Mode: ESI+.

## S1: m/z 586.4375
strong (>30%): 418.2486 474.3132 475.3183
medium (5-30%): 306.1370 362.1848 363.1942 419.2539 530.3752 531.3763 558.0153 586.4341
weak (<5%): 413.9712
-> Losses from the precursor: C4H8 to 530.3752. Fragment formulas: 474.3132 C28H45NO3P+, 418.2486 C24H37NO3P+. C36H61NO3P+; most likely C36H60NO3P as [M+H]+. No structure assigned. Likely class: Benzene and substituted derivatives. Estimated probability 0.80. RT 587 s.
Structure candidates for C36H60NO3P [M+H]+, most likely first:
- CCCCN(CCCC)P(=O)(Oc1ccc(C(C)(C)C)cc1C(C)(C)C)Oc1ccc(C(C)(C)C)cc1C(C)(C)C (in silico): 0.11
- CC(C)(C)c1cc(C(C)(C)C)c(OP(N)(=O)Oc2c(C(C)(C)C)cc(C(C)(C)C)cc2C(C)(C)C)c(C(C)(C)C)c1 (in silico): 0.03
- not listed: 0.86

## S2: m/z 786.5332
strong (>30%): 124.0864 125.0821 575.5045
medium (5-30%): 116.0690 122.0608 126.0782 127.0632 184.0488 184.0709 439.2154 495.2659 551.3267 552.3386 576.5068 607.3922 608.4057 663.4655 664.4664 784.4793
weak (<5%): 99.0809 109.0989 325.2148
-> Low-mass fragments fit 122.0608 C7H8NO+, 116.0690 C5H10NO2+. RT 622 s.

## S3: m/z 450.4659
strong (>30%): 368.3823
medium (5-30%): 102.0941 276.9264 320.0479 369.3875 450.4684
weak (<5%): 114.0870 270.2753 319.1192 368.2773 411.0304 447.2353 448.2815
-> Tentative composition C30H60NO+. This scan alone may not settle the call. Much of the strong signal is not assigned to this ion. RT 636 s.

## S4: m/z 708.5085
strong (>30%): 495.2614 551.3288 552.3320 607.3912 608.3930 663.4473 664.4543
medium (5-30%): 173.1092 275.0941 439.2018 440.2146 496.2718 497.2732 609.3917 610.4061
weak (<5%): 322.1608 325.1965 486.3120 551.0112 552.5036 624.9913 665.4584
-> Losses from the precursor: C2H7N to 663.4473. Tentative formulas, best first: C37H76NO7P2+ (89% of fragment height). RT 619 s.

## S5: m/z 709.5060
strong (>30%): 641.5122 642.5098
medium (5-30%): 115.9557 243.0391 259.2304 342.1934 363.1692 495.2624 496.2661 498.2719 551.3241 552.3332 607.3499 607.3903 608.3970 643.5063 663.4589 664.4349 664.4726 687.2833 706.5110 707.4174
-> Tentative composition C37H74O10P+. This ion alone may not settle the call. RT 634 s.

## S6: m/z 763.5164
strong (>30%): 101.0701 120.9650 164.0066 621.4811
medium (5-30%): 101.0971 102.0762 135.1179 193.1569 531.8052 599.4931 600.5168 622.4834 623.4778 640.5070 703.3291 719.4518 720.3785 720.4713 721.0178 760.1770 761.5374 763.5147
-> Low-mass fragments fit 101.0971 C6H13O+, 101.0701 C4H9N2O+. RT 623 s.

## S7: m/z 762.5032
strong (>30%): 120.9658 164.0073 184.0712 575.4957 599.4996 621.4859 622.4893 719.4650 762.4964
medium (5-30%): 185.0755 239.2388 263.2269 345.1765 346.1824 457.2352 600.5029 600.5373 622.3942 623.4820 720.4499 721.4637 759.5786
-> Losses from the precursor: C2H8NO4P to 621.4859. Fragment formulas: 720.4499 C38H68NNaO8P+, 719.4650 C39H69NaO8P+, 164.0073 C2H8NNaO4P+. Tentative composition C41H74NNaO8P+. Likely class: Glycerophospholipids. Estimated probability 0.80. RT 575 s.

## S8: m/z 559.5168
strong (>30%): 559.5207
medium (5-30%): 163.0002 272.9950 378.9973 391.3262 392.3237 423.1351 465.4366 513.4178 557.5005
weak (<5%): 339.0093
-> Tentative composition C34H68N2NaO2+. This ion alone may not settle the call. RT 634 s.

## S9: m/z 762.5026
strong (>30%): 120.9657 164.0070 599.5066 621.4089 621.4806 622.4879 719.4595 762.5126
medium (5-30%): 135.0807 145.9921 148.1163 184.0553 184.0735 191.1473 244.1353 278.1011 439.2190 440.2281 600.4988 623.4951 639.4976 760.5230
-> Losses from the precursor: C2H8NO4P to 621.4806. Fragment formulas: 599.5066 C39H67O4+, 164.0070 C2H8NNaO4P+. Tentative composition C41H74NNaO8P+. Likely class: Glycerophospholipids. Estimated probability 0.75. RT 606 s.

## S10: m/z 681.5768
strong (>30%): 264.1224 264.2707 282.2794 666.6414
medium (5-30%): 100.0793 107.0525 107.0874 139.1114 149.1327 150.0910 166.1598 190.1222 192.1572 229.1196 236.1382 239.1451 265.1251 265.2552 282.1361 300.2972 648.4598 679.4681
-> Peaks explained: 282.2794 C18H36NO+, 264.1224 C14H18NO4+, 190.1222 C12H16NO+. Tentative composition C40H77N2O6+. RT 574 s.

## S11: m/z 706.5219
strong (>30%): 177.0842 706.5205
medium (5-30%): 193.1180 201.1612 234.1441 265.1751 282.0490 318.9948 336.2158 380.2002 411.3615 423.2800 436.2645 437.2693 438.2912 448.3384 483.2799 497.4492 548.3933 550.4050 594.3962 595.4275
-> Not annotated. RT 578 s.

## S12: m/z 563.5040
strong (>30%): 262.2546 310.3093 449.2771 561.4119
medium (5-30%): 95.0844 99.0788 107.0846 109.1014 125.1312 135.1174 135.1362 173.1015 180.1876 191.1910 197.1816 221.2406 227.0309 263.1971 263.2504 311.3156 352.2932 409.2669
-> Low-mass fragments fit 173.1015 C6H13N4O2+, 135.1174 C10H15+, 109.1014 C8H13+. RT 575 s.

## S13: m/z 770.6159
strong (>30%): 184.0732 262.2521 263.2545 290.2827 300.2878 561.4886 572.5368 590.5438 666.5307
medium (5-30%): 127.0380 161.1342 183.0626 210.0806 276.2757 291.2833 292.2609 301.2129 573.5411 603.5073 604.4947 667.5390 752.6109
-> Unassigned. RT 575 s.

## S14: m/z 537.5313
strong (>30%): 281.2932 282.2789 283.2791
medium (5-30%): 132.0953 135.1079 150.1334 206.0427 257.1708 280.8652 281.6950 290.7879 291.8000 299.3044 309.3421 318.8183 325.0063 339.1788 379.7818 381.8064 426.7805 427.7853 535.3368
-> The ion is C34H69N2O2+. This scan alone may not settle the call. RT 625 s.

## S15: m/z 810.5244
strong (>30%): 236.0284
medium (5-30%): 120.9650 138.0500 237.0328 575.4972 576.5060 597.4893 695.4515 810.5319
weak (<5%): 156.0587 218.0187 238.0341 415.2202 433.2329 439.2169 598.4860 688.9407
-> Peaks explained: 597.4893 C39H65O4+, 236.0284 C5H12NNaO6P+. C42H78NNaO10P+; most likely C42H78NO10P as [M+Na]+. No structure assigned. Estimated probability 0.88. RT 630 s.
Structure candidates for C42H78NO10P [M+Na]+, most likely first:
- CCCCCC=CCC=CCCCCCCCC(=O)OC(COC(=O)CCCCCCCCCCCCCCC)COP(=O)(O)OCCNC(C)C(=O)O: 0.46
- not listed: 0.54

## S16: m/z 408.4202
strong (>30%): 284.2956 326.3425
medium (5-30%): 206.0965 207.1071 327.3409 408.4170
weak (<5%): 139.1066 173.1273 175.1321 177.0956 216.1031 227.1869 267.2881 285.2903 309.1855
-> C27H54NO+; most likely C27H53NO as [M+H]+. No structure assigned. This scan alone may not settle the call. Estimated probability 0.81. RT 576 s.
Structure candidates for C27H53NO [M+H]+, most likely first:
- CCCCCCCCCCCCCCCCCC(=O)N(C(C)C)C1CCCCC1 (in silico): 0.10
- not listed: 0.90

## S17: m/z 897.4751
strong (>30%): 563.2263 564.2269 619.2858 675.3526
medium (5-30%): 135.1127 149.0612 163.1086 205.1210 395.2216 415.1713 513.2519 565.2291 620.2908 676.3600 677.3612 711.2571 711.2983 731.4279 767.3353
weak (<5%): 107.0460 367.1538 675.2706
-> Assigned ions: 731.4279 C48H59O6+, 675.3526 C40H51O9+, 619.2858 C36H43O9+, 563.2263 C32H35O9+, 395.2216 C25H31O4+, 205.1210 C13H17O2+. Tentative composition C53H69O12+. Estimated probability 0.57. RT 586 s.
Structure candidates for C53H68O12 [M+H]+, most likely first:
- CC(C)(C)c1cc(CCC(=O)OCC(COC(=O)CCc2ccc(O)cc2)(COC(=O)CCc2ccc(O)cc2)COC(=O)CCc2cc(C(C)(C)C)c(O)c(C(C)(C)C)c2)ccc1O (in silico): 0.14
- not listed: 0.86

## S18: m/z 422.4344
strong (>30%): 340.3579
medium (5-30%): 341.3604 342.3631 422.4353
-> Likely N-cyclohexyldocosanamide, CCCCCCCCCCCCCCCCCCCCCC(=O)NC1CCCCC1 or a close isomer (C28H55NO, [M+H]+). Estimated probability 0.74. RT 594 s.
Structure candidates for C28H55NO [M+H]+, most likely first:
- N-cyclohexyldocosanamide, CCCCCCCCCCCCCCCCCCCCCC(=O)NC1CCCCC1: 0.74
- not listed: 0.26

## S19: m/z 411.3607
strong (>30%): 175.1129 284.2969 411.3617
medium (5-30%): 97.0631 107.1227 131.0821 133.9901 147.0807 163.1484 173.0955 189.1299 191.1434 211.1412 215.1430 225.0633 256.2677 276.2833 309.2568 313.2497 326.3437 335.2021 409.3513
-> Tentative composition C29H47O+. This scan alone may not settle the call. Much of the strong signal is not assigned to this ion. RT 580 s.

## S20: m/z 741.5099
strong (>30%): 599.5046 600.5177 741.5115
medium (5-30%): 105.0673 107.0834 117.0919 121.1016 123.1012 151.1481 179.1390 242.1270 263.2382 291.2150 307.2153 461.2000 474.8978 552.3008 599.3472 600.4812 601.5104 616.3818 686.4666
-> Low-mass fragments fit 151.1481 C11H19+, 121.1016 C9H13+, 117.0919 C6H13O2+. RT 627 s.

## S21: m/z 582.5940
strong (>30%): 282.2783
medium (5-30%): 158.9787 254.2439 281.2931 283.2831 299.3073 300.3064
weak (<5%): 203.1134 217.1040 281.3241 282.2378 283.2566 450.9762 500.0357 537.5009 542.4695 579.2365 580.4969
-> [M+NH4]+ of C36H72N2O2; a weak lead is N-[2-(hexadecanoylamino)ethyl]octadecanamide, CCCCCCCCCCCCCCCCCC(=O)NCCNC(=O)CCCCCCCCCCCCCCC or something close to it. This scan alone may not settle the call. Estimated probability 0.67. RT 627 s.
Structure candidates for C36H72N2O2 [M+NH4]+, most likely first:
- N-[2-(hexadecanoylamino)ethyl]octadecanamide, CCCCCCCCCCCCCCCCCC(=O)NCCNC(=O)CCCCCCCCCCCCCCC: 0.67
- not listed: 0.33

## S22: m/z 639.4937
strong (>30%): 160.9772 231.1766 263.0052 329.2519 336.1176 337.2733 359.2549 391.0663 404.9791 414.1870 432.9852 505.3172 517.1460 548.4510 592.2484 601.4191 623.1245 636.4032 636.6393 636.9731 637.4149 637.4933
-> Tentative composition C41H67O5+. This scan alone may not settle the call. RT 611 s.

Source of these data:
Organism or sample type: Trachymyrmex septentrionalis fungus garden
Acquired on: maXis
Preparation in this study: Fungus garden extracted with DCM:MeOH 2:1; UPLC on Kinetex 1.7 um C18 column (50x2.1 mm) with maXis Q-TOF (Bruker) ESI MS/MS.
Study design: Fungus gardens of the ant Trachymyrmex septentrionalis were extracted and profiled by LC-MS/MS for metabolomics. Samples are numbered fungus garden extracts with no explicit treatment groups, alongside methanol blanks and standard mixes.
Extract: DCM:MeOH 2:1
Material: fungus garden
Method: C18 UHPLC, maXis Q-TOF ESI
Data set: 20180213 NSF FGA metadata MassIVE
